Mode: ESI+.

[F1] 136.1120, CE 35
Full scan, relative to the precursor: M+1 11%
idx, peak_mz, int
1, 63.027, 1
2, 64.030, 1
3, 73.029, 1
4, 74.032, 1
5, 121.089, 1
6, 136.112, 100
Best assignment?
Composition C9H14N+; not identified further. RT = 860 s

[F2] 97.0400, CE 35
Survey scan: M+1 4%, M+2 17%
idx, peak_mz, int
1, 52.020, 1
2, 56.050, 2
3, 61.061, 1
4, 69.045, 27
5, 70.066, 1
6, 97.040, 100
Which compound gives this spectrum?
Losses from the precursor: CO to 69.045. By mass alone: 69.045 C3H5N2+. RT = 188 s

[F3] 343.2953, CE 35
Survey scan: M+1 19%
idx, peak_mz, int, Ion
1, 56.074, 2, 
2, 57.071, 2, 
3, 71.086, 2, 
4, 81.071, 2, 
5, 83.086, 2, 
6, 85.102, 2, 
7, 86.916, 2, 
8, 95.086, 2, 
9, 154.123, 3, 
10, 183.175, 4, 
11, 203.805, 1, 
12, 215.067, 16, 
13, 225.159, 2, 
14, 240.232, 100, C15H30NO+
15, 269.893, 1, 
16, 276.240, 2, 
17, 291.972, 1, 
18, 343.296, 2, C19H39N2O3+ precursor
What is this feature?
Composition C19H39N2O3+; not identified further. Likely class: Carboxylic acids and derivatives. (p = 1.00). RT = 21 s.
Possible structures (probability): Lauramidopropyl betaine, CCCCCCCCCCCC(=O)NCCC[N+](C)(C)CC(=O)[O-] as [M+H]+ 0.30 | acetyloxy-[3-(dodecanoylamino)propyl]-dimethylazanium, CCCCCCCCCCCC(=O)NCCC[N+](C)(C)OC(C)=O as [M]+ 0.05 | something else 0.65

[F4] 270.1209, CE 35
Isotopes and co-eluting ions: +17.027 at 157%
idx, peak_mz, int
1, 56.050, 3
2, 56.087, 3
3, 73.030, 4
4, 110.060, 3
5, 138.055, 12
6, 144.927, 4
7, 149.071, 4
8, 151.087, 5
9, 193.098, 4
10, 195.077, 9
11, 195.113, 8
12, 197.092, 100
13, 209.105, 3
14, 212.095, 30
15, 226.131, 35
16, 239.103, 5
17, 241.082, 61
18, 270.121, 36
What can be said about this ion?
Losses from the precursor: CO2 to 226.131. By mass alone: 151.087 C8H11N2O+, 138.055 C7H8NO2+. RT = 448 s

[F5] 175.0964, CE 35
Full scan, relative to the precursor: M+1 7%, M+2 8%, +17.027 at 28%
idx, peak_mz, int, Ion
1, 59.050, 6, C3H7O+
2, 69.034, 5, C4H5O+
3, 87.045, 100, C4H7O2+
4, 103.980, 2, 
5, 133.101, 6, 
6, 147.117, 3, 
7, 160.100, 5, 
8, 167.117, 3, 
Identity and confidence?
Ion C8H15O4+, likely [M+H]+ of C8H14O4; structure open. (p = 0.88). RT = 184 s

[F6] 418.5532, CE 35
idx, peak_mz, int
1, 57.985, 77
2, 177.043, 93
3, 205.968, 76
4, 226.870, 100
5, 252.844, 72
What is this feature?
Reads as inorganic or metal-containing ion. (p = 0.65). RT = 599 s

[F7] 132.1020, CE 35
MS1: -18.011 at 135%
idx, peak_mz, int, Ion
1, 58.066, 22, C3H8N+
2, 60.045, 12, C2H6NO+
3, 69.071, 58, C5H9+
4, 72.056, 22, 
5, 72.081, 12, C4H10N+
6, 73.065, 12, C4H9O+
7, 73.976, 7, 
8, 79.055, 22, C6H7+
9, 86.061, 17, C4H8NO+
10, 88.040, 12, C3H6NO2+
11, 90.055, 25, C3H8NO2+
12, 96.081, 22, C6H10N+
13, 97.065, 16, C6H9O+
14, 114.067, 8, 
15, 114.092, 100, C6H12NO+
16, 115.076, 14, C6H11O2+
17, 130.105, 8, 
18, 132.102, 89, C6H14NO2+ precursor
What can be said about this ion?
Tentatively Aminocaproic acid, NCCCCCC(=O)O or a related isomer (C6H13NO2, [M+H]+). Likely class: Fatty Acyls. (p = 0.51). RT = 720 s.
Possible structures for C6H13NO2 [M+H]+ (probability): Aminocaproic acid, NCCCCCC(=O)O 0.45 | 5-amino-3-methylpentanoic acid, CC(CCN)CC(=O)O 0.04 | something else 0.51

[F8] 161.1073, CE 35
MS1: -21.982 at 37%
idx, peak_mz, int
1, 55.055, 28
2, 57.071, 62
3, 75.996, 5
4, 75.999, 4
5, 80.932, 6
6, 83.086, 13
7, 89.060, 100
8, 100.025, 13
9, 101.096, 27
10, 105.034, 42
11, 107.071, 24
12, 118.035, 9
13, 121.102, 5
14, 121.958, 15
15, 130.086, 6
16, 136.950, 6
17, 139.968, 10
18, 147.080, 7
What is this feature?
Composition C10H13N2+; not identified further. This ion alone may not settle the call. Much of the strong signal is not assigned to this ion. RT = 355 s

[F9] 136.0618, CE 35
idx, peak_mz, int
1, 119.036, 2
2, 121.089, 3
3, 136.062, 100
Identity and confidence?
Composition C5H6N5+; not identified further. The spectrum may be mixed. RT = 354 s

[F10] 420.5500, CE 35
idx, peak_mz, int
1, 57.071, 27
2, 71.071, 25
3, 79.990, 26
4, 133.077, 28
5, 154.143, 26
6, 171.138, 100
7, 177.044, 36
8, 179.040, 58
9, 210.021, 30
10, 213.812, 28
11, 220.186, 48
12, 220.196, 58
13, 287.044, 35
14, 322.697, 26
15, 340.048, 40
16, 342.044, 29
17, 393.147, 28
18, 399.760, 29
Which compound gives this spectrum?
By mass alone: 171.138 C10H19O2+, 133.077 C8H9N2+. RT = 626 s

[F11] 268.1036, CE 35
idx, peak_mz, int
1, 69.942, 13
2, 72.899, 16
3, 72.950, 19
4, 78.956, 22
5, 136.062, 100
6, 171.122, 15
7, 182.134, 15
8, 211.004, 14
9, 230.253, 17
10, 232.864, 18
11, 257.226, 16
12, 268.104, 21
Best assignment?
Ion formula probably C10H14N5O4+. This scan alone may not settle the call. The spectrum may be mixed. RT = 403 s

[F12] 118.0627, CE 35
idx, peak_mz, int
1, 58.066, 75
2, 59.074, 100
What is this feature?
Composition C6H9NNa+; not identified further. This ion alone may not settle the call. The spectrum may be mixed. RT = 472 s

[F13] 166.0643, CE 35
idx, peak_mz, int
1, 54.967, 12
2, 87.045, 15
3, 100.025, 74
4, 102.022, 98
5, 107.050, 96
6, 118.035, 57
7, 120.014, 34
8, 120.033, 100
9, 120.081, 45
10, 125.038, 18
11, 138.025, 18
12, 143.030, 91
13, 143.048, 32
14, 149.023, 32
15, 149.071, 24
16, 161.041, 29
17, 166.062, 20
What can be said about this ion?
By mass alone: 107.050 C7H7O+, 87.045 C4H7O2+. The spectrum may be mixed. RT = 219 s

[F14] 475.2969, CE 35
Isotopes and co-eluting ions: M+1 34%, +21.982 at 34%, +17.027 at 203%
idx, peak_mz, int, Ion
1, 50.072, 5, 
2, 57.071, 23, C4H9+
3, 67.065, 5, 
4, 226.818, 7, 
5, 238.023, 5, 
6, 251.047, 100, C12H12O4P+
7, 307.109, 57, C16H20O4P+
8, 350.269, 5, 
9, 363.172, 96, C20H28O4P+
10, 363.195, 9, 
11, 413.059, 5, 
12, 419.234, 36, 
13, 443.023, 4, 
14, 460.264, 5, 
15, 475.294, 5, C28H44O4P+ precursor
What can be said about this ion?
[M+H]+ of C28H43O4P; best candidate, uncertain: bis(2,4-ditert-butylphenyl) hydrogen phosphate, CC(C)(C)c1ccc(OP(=O)(O)Oc2ccc(C(C)(C)C)cc2C(C)(C)C)c(C(C)(C)C)c1. (p = 0.57). RT = 24 s.
Possible structures for C28H43O4P [M+H]+ (probability): bis(2,4-ditert-butylphenyl) hydrogen phosphate, CC(C)(C)c1ccc(OP(=O)(O)Oc2ccc(C(C)(C)C)cc2C(C)(C)C)c(C(C)(C)C)c1 0.57 | something else 0.43

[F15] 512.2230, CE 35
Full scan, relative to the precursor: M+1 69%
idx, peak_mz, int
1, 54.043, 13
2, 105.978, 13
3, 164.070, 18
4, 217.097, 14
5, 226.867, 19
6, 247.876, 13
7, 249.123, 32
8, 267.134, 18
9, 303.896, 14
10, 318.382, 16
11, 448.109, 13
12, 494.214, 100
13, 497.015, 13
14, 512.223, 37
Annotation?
Losses from the precursor: H2O to 494.214. RT = 510 s

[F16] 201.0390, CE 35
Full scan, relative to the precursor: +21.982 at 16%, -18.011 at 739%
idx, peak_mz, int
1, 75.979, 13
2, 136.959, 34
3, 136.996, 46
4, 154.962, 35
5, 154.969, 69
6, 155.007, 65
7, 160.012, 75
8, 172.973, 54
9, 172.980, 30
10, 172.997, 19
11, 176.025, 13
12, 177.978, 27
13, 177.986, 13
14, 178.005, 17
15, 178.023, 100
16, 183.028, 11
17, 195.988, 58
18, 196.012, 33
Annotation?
Losses from the precursor: H2O to 183.028. RT = 716 s

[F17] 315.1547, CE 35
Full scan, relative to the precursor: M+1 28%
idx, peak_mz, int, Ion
1, 64.906, 4, 
2, 73.057, 5, 
3, 75.898, 5, 
4, 120.947, 4, 
5, 163.051, 5, C8H7N2O2+
6, 203.835, 5, 
7, 271.092, 29, C11H15N2O6+
8, 276.251, 5, 
9, 280.264, 6, 
10, 282.282, 5, 
11, 297.291, 7, 
12, 300.132, 19, C13H20N2O6+•
13, 312.309, 5, 
14, 315.155, 100, C14H23N2O6+ precursor
What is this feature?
Ion C14H23N2O6+, likely [M+H]+ of C14H22N2O6; structure open. This scan alone may not settle the call. (p = 0.71). RT = 583 s

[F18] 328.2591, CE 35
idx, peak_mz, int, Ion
1, 89.060, 12, 
2, 90.064, 2, 
3, 96.081, 2, 
4, 99.044, 36, C5H7O2+
5, 113.108, 2, 
6, 114.092, 100, C6H12NO+
7, 117.055, 2, 
8, 131.118, 8, C6H15N2O+
9, 133.086, 5, 
10, 161.081, 4, 
11, 197.165, 2, 
12, 198.149, 2, 
13, 227.175, 8, C12H23N2O2+
14, 228.159, 4, 
15, 244.202, 6, C12H26N3O2+
16, 283.175, 4, 
17, 311.232, 3, 
18, 328.259, 36, C17H34N3O3+ precursor
Which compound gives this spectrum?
Ion C17H34N3O3+, likely [M+H]+ of C17H33N3O3; structure open. (p = 0.89) The spectrum may be mixed. RT = 116 s.
Possible structures for C17H33N3O3 [M+H]+ (probability): CCCCC(=O)NCCCCCC(=O)NCCCCCC(N)=O (in silico) 0.15 | something else 0.85

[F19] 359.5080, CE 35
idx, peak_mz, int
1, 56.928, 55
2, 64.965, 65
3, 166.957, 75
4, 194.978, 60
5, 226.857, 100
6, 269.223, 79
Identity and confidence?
Reads as inorganic or metal-containing ion. (p = 0.65). RT = 623 s

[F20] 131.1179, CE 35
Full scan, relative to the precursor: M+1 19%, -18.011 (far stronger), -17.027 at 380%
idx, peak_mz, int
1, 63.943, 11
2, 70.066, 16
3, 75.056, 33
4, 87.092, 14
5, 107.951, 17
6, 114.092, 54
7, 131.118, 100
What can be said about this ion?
Losses from the precursor: NH3 to 114.092, C4H8 to 75.056. By mass alone: 114.092 C6H12NO+, 87.092 C4H11N2+, 75.056 C2H7N2O+, 70.066 C4H8N+. RT = 850 s

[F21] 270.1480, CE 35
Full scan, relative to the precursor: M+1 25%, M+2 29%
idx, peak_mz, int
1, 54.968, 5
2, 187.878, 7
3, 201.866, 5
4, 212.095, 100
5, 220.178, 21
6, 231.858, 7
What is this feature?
Candidate ion formulas, none certain: C9H24N3O4S+ (score 0.15, explains 41%). RT = 577 s

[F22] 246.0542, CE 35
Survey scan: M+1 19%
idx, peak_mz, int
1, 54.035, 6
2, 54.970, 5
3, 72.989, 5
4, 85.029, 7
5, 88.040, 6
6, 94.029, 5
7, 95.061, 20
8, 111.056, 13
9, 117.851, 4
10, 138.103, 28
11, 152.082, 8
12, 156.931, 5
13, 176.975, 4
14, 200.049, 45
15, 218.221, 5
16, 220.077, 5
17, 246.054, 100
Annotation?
Candidate ion formulas, none certain: C8H12N3O4S+ (score 0.96, explains 58%). If right, neutral C8H11N3O4S, [M+H]+. If C8H12N3O4S+: main product ions: 200.049 C7H10N3O2S+, 152.082 C7H10N3O+, 138.103 C7H12N3+, 111.056 C5H7N2O+, 95.061 C5H7N2+, 94.029 C5H4NO+, 88.040 C3H6NO2+, 85.029 C4H5O2+, 54.035 C3H4N+. Losses from the precursor: CH2O2 to 200.049. RT = 259 s

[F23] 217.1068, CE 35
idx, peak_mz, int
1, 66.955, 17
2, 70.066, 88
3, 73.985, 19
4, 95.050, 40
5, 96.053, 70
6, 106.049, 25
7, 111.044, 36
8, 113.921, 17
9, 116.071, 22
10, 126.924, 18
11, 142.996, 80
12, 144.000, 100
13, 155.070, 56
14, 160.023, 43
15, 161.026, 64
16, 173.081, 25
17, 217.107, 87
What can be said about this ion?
By mass alone: 111.044 C6H7O2+, 95.050 C6H7O+, 70.066 C4H8N+. The spectrum may be mixed. RT = 526 s

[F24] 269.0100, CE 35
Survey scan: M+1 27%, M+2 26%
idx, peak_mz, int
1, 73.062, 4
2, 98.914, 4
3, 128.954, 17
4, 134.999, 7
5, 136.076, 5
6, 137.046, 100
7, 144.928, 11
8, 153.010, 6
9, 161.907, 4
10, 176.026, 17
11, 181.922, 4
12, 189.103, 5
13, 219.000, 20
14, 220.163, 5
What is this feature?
By mass alone: 137.046 C5H5N4O+. RT = 507 s

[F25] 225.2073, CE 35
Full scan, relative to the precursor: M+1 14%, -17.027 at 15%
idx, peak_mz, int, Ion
1, 70.066, 26, C4H8N+
2, 82.066, 4, C5H8N+
3, 87.092, 4, C4H11N2+
4, 94.066, 4, C6H8N+
5, 96.081, 100, C6H10N+
6, 111.092, 5, C6H11N2+
7, 113.108, 12, C6H13N2+
8, 139.123, 22, C8H15N2+
9, 140.959, 4, 
10, 165.139, 9, C10H17N2+
11, 176.205, 5, 
12, 179.118, 6, 
13, 180.175, 7, 
14, 182.165, 6, C10H20N3+
15, 208.181, 77, C12H22N3+
16, 215.059, 6, 
17, 215.072, 32, 
18, 225.207, 73, C12H25N4+ precursor
Annotation?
Ion C12H25N4+, likely [M+H]+ of C12H24N4; structure open. (p = 0.90). RT = 390 s.
Possible structures for C12H24N4 [M+H]+ (probability): CC1CC2NC(C)NC3NC(C)CC(N1)C23 0.14 | 5,12-dimethyl-1,4,8,11-tetrazacyclotetradeca-4,11-diene, CC1=NCCNCCC(C)=NCCNCC1 0.10 | CC1CC2NC(C)CC3NC(C)CC(N1)N32 0.04 | something else 0.72

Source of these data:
Instrument: Q Exactive
Method: HILIC positive mode DDA
Run type: pooled QC
This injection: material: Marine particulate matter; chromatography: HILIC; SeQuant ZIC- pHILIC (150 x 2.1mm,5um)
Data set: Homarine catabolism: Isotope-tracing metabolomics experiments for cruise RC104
